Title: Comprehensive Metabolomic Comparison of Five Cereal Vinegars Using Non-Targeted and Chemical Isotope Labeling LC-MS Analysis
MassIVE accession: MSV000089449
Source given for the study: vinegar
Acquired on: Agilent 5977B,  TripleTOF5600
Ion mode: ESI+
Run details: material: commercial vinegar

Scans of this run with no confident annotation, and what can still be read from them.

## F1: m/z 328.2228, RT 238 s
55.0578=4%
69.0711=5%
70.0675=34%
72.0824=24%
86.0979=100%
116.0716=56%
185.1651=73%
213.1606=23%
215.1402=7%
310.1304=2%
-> Composition C16H30N3O4+; not identified further. Another ion of the same compound would help confirm this.

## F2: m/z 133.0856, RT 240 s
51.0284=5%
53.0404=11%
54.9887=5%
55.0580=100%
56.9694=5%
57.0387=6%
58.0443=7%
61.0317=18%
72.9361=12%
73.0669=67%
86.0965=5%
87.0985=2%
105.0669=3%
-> C6H13O3+; most likely C6H12O3 as [M+H]+. No structure assigned. Much of the strong signal is not assigned to this ion.

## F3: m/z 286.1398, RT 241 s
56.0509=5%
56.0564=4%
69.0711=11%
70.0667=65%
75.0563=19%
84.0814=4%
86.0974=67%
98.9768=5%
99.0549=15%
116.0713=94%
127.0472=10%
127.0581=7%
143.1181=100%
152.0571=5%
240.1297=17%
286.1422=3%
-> Low-mass fragments fit 116.0713 C5H10NO2+, 99.0549 C4H7N2O+, 86.0974 C5H12N+, 75.0563 C2H7N2O+, 69.0711 C5H9+. Possible markers: 86.0974 (leucine or isoleucine immonium). Formula candidates: C12H20N3O5+, score 0.40. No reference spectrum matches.

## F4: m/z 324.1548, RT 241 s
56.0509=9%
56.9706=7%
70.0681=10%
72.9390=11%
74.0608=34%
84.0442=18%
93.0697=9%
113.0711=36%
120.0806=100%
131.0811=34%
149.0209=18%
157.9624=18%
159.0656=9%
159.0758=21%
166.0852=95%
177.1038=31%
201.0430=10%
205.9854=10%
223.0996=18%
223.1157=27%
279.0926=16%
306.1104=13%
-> C15H22N3O5+; most likely C15H21N3O5 as [M+H]+. No structure assigned. Estimated probability 0.81.
Fragment ions: 74.0608 C3H8NO+; 84.0442 C4H6NO+; 93.0697 C7H9+; 113.0711 C5H9N2O+; 120.0806 C8H10N+; 131.0811 C5H11N2O2+; 159.0656 C7H11O4+; 159.0758 C6H11N2O3+; 177.1038 C10H13N2O+
Ranked candidates for C15H21N3O5 [M+H]+: 0.19 Thr-Gly-Phe, CC(O)C(N)C(=O)NCC(=O)NC(Cc1ccccc1)C(=O)O; 0.10 Ser-Ala-Phe, CC(NC(=O)C(N)CO)C(=O)NC(Cc1ccccc1)C(=O)O; 0.09 Gly-Thr-Phe, CC(O)C(NC(=O)CN)C(=O)NC(Cc1ccccc1)C(=O)O; 0.07 Ala-Ser-Phe, CC(N)C(=O)NC(CO)C(=O)NC(Cc1ccccc1)C(=O)O; 0.55 other

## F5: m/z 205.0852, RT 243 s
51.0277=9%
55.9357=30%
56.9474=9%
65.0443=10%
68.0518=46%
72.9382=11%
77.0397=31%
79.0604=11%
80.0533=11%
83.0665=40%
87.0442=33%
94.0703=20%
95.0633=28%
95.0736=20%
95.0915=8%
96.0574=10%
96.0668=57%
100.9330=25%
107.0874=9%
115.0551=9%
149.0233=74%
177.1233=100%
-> Best ion formula, uncertain: C12H13O3+. This scan alone may not settle the call. Much of the strong signal is not assigned to this ion.

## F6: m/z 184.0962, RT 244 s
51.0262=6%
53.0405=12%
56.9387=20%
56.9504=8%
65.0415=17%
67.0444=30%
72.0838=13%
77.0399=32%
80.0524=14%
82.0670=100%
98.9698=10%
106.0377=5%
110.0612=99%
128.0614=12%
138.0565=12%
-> Composition C9H14NO3+; not identified further. This scan alone may not settle the call. Much of the strong signal is not assigned to this ion.

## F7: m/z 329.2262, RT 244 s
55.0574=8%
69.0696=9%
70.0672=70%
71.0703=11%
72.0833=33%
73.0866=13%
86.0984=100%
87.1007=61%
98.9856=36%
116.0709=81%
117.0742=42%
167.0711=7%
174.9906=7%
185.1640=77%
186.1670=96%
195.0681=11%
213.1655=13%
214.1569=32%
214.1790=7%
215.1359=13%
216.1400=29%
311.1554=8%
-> Best ion formula, uncertain: C16H30N3O4+. What was isolated is the M+1 isotope of that ion.

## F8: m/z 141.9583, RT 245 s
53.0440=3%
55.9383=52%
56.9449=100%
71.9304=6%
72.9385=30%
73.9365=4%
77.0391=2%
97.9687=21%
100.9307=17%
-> Reads as inorganic or metal-containing ion. Estimated probability 0.80.

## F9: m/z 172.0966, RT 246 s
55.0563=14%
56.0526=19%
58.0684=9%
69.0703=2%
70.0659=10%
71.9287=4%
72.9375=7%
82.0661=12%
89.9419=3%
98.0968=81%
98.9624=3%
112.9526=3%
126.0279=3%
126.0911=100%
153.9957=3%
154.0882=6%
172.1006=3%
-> C8H14NO3+; most likely C8H13NO3 as [M+H]+. No structure assigned. Class: Carboxylic acids and derivatives. This scan alone may not settle the call. Estimated probability 0.90.
Fragment ions: 70.0659 C4H8N+; 82.0661 C5H8N+ loss of C3H6O3; 98.0968 C6H12N+ loss of C2H2O3; 126.0911 C7H12NO+ loss of CH2O2
Ranked candidates for C8H13NO3 [M+H]+: 0.44 2-(2-oxopiperidin-1-yl)propanoic acid, CC(C(=O)O)N1CCCCC1=O; 0.04 1-formylazepane-2-carboxylic acid, O=CN1CCCCCC1C(=O)O; 0.52 other

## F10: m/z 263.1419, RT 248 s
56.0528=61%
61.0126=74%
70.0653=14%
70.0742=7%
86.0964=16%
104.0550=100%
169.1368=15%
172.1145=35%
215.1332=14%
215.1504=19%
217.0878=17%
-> Low-mass fragments fit 86.0964 C5H12N+, 70.0653 C4H8N+. Possible markers: 86.0964 (leucine or isoleucine immonium). No confident formula. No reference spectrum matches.

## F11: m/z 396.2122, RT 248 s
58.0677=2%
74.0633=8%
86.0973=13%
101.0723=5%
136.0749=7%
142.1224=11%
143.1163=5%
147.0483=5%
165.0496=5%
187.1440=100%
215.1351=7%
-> C19H30N3O6+; most likely C19H29N3O6 as [M+H]+. No structure assigned. Class: Polypeptides. Estimated probability 0.97.
Fragment ions: 86.0973 C5H12N+; 136.0749 C8H10NO+; 142.1224 C8H16NO+; 187.1440 C9H19N2O2+
Ranked candidates for C19H29N3O6 [M+H]+: 0.27 Thr-Leu-Tyr, CC(C)CC(NC(=O)C(N)C(C)O)C(=O)NC(Cc1ccc(O)cc1)C(=O)O; 0.11 Thr-Ile-Tyr, CCC(C)C(NC(=O)C(N)C(C)O)C(=O)NC(Cc1ccc(O)cc1)C(=O)O; 0.62 other

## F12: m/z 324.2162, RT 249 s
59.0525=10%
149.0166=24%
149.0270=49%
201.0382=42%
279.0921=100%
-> Best ion formula, uncertain: C18H30NO4+.

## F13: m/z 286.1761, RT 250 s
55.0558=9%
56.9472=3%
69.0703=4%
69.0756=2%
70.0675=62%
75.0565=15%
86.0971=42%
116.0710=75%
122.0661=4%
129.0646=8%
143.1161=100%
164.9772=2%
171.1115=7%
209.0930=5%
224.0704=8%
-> Low-mass fragments fit 116.0710 C5H10NO2+, 86.0971 C5H12N+, 75.0565 C2H7N2O+. Possible markers: 86.0971 (leucine or isoleucine immonium). No confident formula. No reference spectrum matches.

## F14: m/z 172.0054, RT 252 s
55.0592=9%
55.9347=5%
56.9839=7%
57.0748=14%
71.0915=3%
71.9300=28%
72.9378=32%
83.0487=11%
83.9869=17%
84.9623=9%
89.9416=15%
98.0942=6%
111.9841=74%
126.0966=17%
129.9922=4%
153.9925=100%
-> Composition C6H6NO3S+; not identified further. This scan alone may not settle the call.

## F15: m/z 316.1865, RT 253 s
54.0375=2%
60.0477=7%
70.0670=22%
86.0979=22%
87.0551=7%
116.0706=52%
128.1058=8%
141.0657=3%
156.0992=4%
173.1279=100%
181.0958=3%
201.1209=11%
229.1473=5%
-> Best ion formula, uncertain: C14H26N3O5+. This scan alone may not settle the call. Estimated probability 0.67.
Fragment ions: 87.0551 C3H7N2O+; 116.0706 C5H10NO2+; 173.1279 C8H17N2O2+
Ranked candidates for C14H25N3O5 [M+H]+: 0.11 Ser-Leu-Pro, CC(C)CC(NC(=O)C(N)CO)C(=O)N1CCCC1C(=O)O; 0.10 Ser-Ile-Pro, CCC(C)C(NC(=O)C(N)CO)C(=O)N1CCCC1C(=O)O; 0.05 Thr-Val-Pro, CC(C)C(NC(=O)C(N)C(C)O)C(=O)N1CCCC1C(=O)O; 0.05 Leu-Ser-Pro, CC(C)CC(N)C(=O)NC(CO)C(=O)N1CCCC1C(=O)O; 0.04 Ile-Ser-Pro, CCC(C)C(N)C(=O)NC(CO)C(=O)N1CCCC1C(=O)O; 0.65 other

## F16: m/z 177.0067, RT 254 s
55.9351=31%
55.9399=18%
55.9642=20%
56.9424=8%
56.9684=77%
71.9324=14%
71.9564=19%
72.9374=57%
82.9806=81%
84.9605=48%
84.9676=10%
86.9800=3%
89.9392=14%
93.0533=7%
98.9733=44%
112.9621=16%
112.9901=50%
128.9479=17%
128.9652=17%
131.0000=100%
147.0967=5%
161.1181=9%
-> Reads as inorganic or metal-containing ion. Estimated probability 0.80.

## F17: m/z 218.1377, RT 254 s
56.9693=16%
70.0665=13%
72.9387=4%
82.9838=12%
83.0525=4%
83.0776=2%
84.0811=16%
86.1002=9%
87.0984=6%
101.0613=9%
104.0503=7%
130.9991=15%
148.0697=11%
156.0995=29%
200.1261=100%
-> Best ion formula, uncertain: C10H20NO4+. This spectrum alone may not be enough to confirm it.

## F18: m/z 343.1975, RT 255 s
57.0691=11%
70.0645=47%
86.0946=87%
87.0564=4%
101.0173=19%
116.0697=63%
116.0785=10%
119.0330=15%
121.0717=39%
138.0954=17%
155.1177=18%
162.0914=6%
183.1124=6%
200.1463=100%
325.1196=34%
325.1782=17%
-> Best ion formula, uncertain: C15H27N4O5+.

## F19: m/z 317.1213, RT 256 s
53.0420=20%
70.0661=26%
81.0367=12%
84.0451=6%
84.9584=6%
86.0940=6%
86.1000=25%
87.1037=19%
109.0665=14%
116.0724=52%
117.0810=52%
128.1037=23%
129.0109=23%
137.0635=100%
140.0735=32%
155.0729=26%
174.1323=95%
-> Low-mass fragments fit 84.0451 C4H6NO+, 70.0661 C4H8N+. Possible markers: 70.0661 (proline immonium). No confident formula. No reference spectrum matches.

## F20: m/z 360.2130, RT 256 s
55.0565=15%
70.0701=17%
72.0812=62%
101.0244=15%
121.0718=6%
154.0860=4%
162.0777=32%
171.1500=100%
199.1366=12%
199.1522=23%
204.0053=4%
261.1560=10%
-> C16H30N3O6+; most likely C16H29N3O6 as [M+H]+. No structure assigned. This scan alone may not settle the call. Estimated probability 0.71.
Fragment ions: 72.0812 C4H10N+; 101.0244 C4H5O3+; 171.1500 C9H19N2O+; 199.1366 C14H17N+•
Ranked candidates for C16H29N3O6 [M+H]+: 0.07 Ile-Ile-Asp, CCC(C)C(N)C(=O)NC(C(=O)NC(CC(=O)O)C(=O)O)C(C)CC; 0.05 Ile-Leu-Asp, CCC(C)C(N)C(=O)NC(CC(C)C)C(=O)NC(CC(=O)O)C(=O)O; 0.05 Leu-Ile-Asp, CCC(C)C(NC(=O)C(N)CC(C)C)C(=O)NC(CC(=O)O)C(=O)O; 0.04 Leu-Leu-Asp, CC(C)CC(N)C(=O)NC(CC(C)C)C(=O)NC(CC(=O)O)C(=O)O; 0.79 other

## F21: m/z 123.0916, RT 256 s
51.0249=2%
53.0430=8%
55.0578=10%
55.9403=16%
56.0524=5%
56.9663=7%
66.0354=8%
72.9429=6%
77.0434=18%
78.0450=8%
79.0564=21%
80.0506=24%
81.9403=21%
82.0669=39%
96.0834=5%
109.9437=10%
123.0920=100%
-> Composition C7H11N2+; not identified further.

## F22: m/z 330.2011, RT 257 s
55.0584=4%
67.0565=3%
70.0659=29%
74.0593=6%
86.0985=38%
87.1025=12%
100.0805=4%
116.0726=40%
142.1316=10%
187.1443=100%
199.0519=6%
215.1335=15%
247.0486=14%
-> Best ion formula, uncertain: C15H28N3O5+. This spectrum alone may not be enough to confirm it. Estimated probability 0.72.
Fragment ions: 70.0659 C4H8N+; 74.0593 C3H8NO+; 187.1443 C9H19N2O2+
